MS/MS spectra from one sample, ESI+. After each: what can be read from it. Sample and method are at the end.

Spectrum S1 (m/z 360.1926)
strong (>30%): 70.0660 [C4H8N+] 86.0972 [C5H12N+] 215.1398 [C10H19N2O3+] 183.1499 [C10H19N2O+] 213.1241 [C10H17N2O3+] 102.0557 [C4H8NO2+] 144.1024 [C7H14NO2+]
medium (5-30%): 217.1347 [C13H17N2O+] 72.0817 [C4H10N+] 120.0813 [C8H10N+] 185.1655 [C10H21N2O+] 158.0969 [C11H12N+] 245.1294 [C14H17N2O2+] 116.0712 [C5H10NO2+]
Result: Likely formula C19H25N3O4 ([M+H]+, ion C19H26N3O4+). This scan alone may not settle the call. Eluted at 7.3 min.
Ranked candidates for C19H25N3O4 [M+H]+: Pro-Phe-Pro, O=C(NC(Cc1ccccc1)C(=O)N1CCCC1C(=O)O)C1CCCN1 (0.46) | Phe-Pro-Pro, NC(Cc1ccccc1)C(=O)N1CCCC1C(=O)N1CCCC1C(=O)O (0.03) | not listed (0.51)

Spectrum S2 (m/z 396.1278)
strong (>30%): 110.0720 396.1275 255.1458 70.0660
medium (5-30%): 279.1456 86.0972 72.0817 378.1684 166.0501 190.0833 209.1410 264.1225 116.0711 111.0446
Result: Fragments with one fitting formula: 116.0711 C5H10NO2+, 111.0446 C6H7O2+, 110.0720 C5H8N3+, 86.0972 C5H12N+, 72.0817 C4H10N+, 70.0660 C4H8N+. Possible markers: 110.0720 (histidine immonium), 86.0972 (leucine or isoleucine immonium), 70.0660 (proline immonium). Ranked ion formulas (unconfirmed): C12H23N5O8P+ 0.17. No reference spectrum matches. Eluted at 7.3 min.

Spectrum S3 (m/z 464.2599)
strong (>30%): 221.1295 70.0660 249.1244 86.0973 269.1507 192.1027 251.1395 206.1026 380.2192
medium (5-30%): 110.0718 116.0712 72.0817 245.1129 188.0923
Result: Fragments with one fitting formula: 116.0712 C5H10NO2+, 110.0718 C5H8N3+, 86.0973 C5H12N+, 72.0817 C4H10N+, 70.0660 C4H8N+. Possible markers: 110.0718 (histidine immonium), 86.0973 (leucine or isoleucine immonium), 70.0660 (proline immonium). No formula scored well. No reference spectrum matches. Eluted at 7.3 min.

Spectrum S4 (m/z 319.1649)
strong (>30%): 319.1681 [C17H23N2O4+ precursor] 255.1349 [C12H19N2O4+] 126.0919 [C7H12NO+] 148.0762 [C9H10NO+]
medium (5-30%): 70.0660 [C4H8N+] 144.1024 [C7H14NO2+] 86.0972 [C5H12N+] 127.0871 [C6H11N2O+] 301.1196 190.0506 [C10H8NO3+] 156.0775 301.1620 155.0820 [C7H11N2O2+] 193.0984 [C10H13N2O2+]
Result: Tentative composition C17H23N2O4+. This scan alone may not settle the call. Eluted at 7.3 min.
Ranked candidates for C17H22N2O4 [M+H]+: CC(=O)N1CCCC(C(=O)NC(Cc2ccccc2)C(=O)O)C1 (0.09) | CCC(=O)N1CCCC1C(=O)NC(Cc1ccccc1)C(=O)O (in silico) (0.07) | not listed (0.84)

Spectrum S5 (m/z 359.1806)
strong (>30%): 86.0972 [C5H12N+] 70.0659 [C4H8N+] 88.0401 [C3H6NO2+] 96.0451 [C5H6NO+] 182.0818 [C9H12NO3+] 72.0816 [C4H10N+] 158.0968 [C11H12N+] 105.0706 [C8H9+] 215.1396 [C10H19N2O3+]
medium (5-30%): 183.1498 [C10H19N2O+] 134.0452 [C4H8NO4+] 132.0297 [C4H6NO4+] 103.0547 [C8H7+] 131.0497 [C9H7O+]
Result: Tentative composition C16H27N2O7+. Another ion of the same compound would help confirm this. Eluted at 7.3 min.

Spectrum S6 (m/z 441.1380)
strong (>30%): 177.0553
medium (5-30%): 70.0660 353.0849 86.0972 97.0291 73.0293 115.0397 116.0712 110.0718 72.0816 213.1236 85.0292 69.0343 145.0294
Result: Fragments with one fitting formula: 116.0712 C5H10NO2+, 115.0397 C5H7O3+, 110.0718 C5H8N3+, 97.0291 C5H5O2+, 86.0972 C5H12N+, 85.0292 C4H5O2+, 73.0293 C3H5O2+, 72.0816 C4H10N+, 70.0660 C4H8N+, 69.0343 C4H5O+. Possible markers: 86.0972 (leucine or isoleucine immonium), 70.0660 (proline immonium). No formula scored well. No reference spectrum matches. Eluted at 7.3 min.

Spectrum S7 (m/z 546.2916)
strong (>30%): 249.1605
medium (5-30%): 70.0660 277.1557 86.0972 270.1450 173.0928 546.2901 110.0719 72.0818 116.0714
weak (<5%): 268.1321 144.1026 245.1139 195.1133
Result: Fragments with one fitting formula: 173.0928 C7H13N2O3+, 116.0714 C5H10NO2+, 110.0719 C5H8N3+, 86.0972 C5H12N+, 70.0660 C4H8N+. Possible markers: 86.0972 (leucine or isoleucine immonium), 70.0660 (proline immonium). No formula scored well. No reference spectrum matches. Eluted at 7.3 min.

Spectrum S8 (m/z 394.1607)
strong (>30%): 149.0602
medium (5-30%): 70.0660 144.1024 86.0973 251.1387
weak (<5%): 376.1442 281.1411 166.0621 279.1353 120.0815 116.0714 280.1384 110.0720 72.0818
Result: Fragments with one fitting formula: 144.1024 C7H14NO2+, 86.0973 C5H12N+, 70.0660 C4H8N+. Possible markers: 70.0660 (proline immonium). Ranked ion formulas (unconfirmed): C18H24N3O7+ 0.36. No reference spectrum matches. Eluted at 7.3 min.

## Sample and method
Source given for the study: cereal vinegar sediment (food)
MS platform: Q Exactive HF-X
Preparation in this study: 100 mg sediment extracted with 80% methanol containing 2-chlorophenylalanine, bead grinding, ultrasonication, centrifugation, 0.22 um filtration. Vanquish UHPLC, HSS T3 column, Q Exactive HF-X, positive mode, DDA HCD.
Material: cereal vinegar sediment
Extract: 80% methanol
Method: positive mode, HSS T3, Q Exactive HF-X
Dataset: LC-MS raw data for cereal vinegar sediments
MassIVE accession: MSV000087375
